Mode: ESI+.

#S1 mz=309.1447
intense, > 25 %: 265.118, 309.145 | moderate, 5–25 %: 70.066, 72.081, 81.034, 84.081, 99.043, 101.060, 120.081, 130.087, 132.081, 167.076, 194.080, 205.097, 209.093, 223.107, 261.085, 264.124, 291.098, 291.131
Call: Ion formula probably C15H21N2O5+. Observed at 0.5 min.
Fragment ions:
70.066: C4H8N+
72.081: C4H10N+
81.034: C5H5O+
84.081: C5H10N+
99.043: C5H7O2+
101.060: C5H9O2+
120.081: C8H10N+ loss of C7H11NO5
130.087: C6H12NO2+ loss of C9H9NO3
132.081: C9H10N+ loss of C6H11NO5
205.097: C11H13N2O2+ loss of C4H8O3
223.107: C11H15N2O3+ loss of C4H6O2
264.124: C14H18NO4+ loss of CH3NO
265.118: C13H17N2O4+ loss of C2H4O
309.145: precursor

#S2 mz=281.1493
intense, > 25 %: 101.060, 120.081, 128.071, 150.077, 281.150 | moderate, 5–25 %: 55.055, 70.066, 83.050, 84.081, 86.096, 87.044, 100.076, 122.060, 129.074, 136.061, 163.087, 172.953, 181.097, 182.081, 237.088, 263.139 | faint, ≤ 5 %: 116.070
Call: Ion formula probably C14H21N2O4+. This ion alone may not settle the call. Observed at 0.5 min.
Fragment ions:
55.055: C4H7+
70.066: C4H8N+
83.050: C5H7O+ loss of C9H14N2O3
84.081: C5H10N+ loss of C9H11NO4
86.096: C5H12N+ loss of C9H9NO4
87.044: C4H7O2+ loss of C10H14N2O2
100.076: C5H10NO+ loss of C9H11NO3
101.060: C5H9O2+ loss of C9H12N2O2
116.070: C5H10NO2+ loss of C9H11NO2
120.081: C8H10N+ loss of C6H11NO4
122.060: C7H8NO+ loss of C7H13NO3
128.071: C6H10NO2+ loss of C8H11NO2
136.061: C4H10NO4+ loss of C10H11N
163.087: C9H11N2O+ loss of C5H10O3
181.097: C9H13N2O2+ loss of C5H8O2
182.081: C9H12NO3+ loss of C5H9NO
263.139: C14H19N2O3+ loss of H2O
281.150: precursor

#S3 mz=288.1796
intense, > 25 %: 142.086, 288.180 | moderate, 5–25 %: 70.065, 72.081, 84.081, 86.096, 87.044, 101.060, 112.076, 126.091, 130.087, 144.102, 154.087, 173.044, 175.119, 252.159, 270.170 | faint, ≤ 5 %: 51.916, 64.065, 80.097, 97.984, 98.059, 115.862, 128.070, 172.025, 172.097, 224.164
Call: Ion formula probably C14H26NO5+. This scan alone may not settle the call. Observed at 0.5 min.
Fragment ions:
70.065: C4H8N+
72.081: C4H10N+
84.081: C5H10N+
86.096: C5H12N+
87.044: C4H7O2+
98.059: C5H8NO+ loss of C9H18O4
101.060: C5H9O2+ loss of C9H17NO3
112.076: C6H10NO+ loss of C8H16O4
126.091: C7H12NO+ loss of C7H14O4
128.070: C6H10NO2+ loss of C8H16O3
130.087: C6H12NO2+ loss of C8H14O3
142.086: C7H12NO2+ loss of C7H14O3
144.102: C7H14NO2+ loss of C7H12O3
154.087: C8H12NO2+ loss of C6H14O3
172.097: C8H14NO3+ loss of C6H12O2
173.044: C7H9O5+ loss of C7H17N
224.164: C13H22NO2+ loss of CH2O2 + H2O
252.159: C14H22NO3+ loss of 2 H2O
270.170: C14H24NO4+ loss of H2O
288.180: precursor

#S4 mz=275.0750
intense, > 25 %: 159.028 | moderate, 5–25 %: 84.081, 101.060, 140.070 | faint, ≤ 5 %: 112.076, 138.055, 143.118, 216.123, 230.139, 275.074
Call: [M+Na]+ of C10H12N4O4; a weak lead is Deoxyinosine, O=c1[nH]cnc2c1ncn2C1CC(O)C(CO)O1 or something close to it. Likely class: Purine nucleosides. Observed at 0.5 min.
Candidates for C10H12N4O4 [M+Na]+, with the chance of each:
0.47 Deoxyinosine, O=c1[nH]cnc2c1ncn2C1CC(O)C(CO)O1
0.53 something else
Fragment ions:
84.081: C5H10N+ loss of C5H2N3NaO4
101.060: C5H9O2+ loss of C5H3N4NaO2
112.076: C6H10NO+ loss of C4H2N3NaO3
138.055: C7H8NO2+ loss of C3H4N3NaO2
140.070: C7H10NO2+ loss of C3H2N3NaO2
159.028: C5H4N4NaO+ loss of C5H8O3
275.074: precursor

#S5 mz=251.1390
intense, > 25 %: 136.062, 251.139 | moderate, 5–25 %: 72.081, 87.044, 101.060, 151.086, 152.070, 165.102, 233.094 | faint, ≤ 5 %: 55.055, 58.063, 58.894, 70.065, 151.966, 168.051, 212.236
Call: Composition C13H19N2O3+; not identified further. This ion alone may not settle the call. Observed at 0.5 min.
Fragment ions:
55.055: C4H7+ loss of C9H12N2O3
70.065: C4H8N+ loss of C9H11NO3
72.081: C4H10N+ loss of C9H9NO3
87.044: C4H7O2+ loss of C9H12N2O
101.060: C5H9O2+ loss of C8H10N2O
151.086: C8H11N2O+ loss of C5H8O2
152.070: C8H10NO2+ loss of C5H9NO
165.102: C9H13N2O+ loss of C4H6O2
251.139: precursor

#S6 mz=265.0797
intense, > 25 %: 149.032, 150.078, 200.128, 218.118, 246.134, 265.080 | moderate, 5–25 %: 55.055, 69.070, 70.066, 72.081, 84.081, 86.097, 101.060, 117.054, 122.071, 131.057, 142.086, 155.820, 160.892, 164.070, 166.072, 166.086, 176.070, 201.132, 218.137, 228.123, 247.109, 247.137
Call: Composition C10H14N2NaO5+; not identified further. Observed at 0.5 min.

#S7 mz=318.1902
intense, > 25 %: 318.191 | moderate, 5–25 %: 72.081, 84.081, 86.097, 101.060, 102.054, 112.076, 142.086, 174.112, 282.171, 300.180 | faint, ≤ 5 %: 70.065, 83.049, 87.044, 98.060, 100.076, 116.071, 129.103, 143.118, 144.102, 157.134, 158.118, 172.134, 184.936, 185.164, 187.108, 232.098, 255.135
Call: Ion formula probably C15H28NO6+. This scan alone may not settle the call. Observed at 0.5 min.
Candidates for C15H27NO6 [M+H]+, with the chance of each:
0.17 CC(C)C(O)(C(=O)OCC1CC[N+]2([O-])CCC(O)C12)C(C)O
0.11 CC(C)C(O)(C(=O)OC1CC[N+]2([O-])CCC(CO)C12)C(C)O
0.72 something else
Fragment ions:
70.065: C4H8N+
72.081: C4H10N+
83.049: C5H7O+
84.081: C5H10N+
86.097: C5H12N+
87.044: C4H7O2+
98.060: C5H8NO+
100.076: C5H10NO+
101.060: C5H9O2+
102.054: C4H8NO2+
112.076: C6H10NO+
116.071: C5H10NO2+
142.086: C7H12NO2+ loss of C8H16O4
144.102: C7H14NO2+ loss of C8H14O4
158.118: C8H16NO2+ loss of C7H12O4
172.134: C9H18NO2+ loss of C6H10O4
174.112: C8H16NO3+ loss of C7H12O3
282.171: C15H24NO4+ loss of 2 H2O
300.180: C15H26NO5+ loss of H2O
318.191: precursor

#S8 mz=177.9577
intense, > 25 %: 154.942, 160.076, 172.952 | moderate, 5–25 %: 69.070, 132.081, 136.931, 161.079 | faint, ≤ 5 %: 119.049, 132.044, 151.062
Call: Reads as inorganic or metal-containing ion. Observed at 0.5 min.

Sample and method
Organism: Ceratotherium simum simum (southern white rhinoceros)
Mass spectrometer: Q Exactive
Sample metadata: extract: methanol-water (1:1); material: feces; setting: zoo; method: C18 reverse phase, positive ESI, Q Exactive; latitude and longitude as deposited: 32.88 N, 117.23 W; health: healthy; sex: female
Data set: SD Zoo - Rhino fecal samples 2019
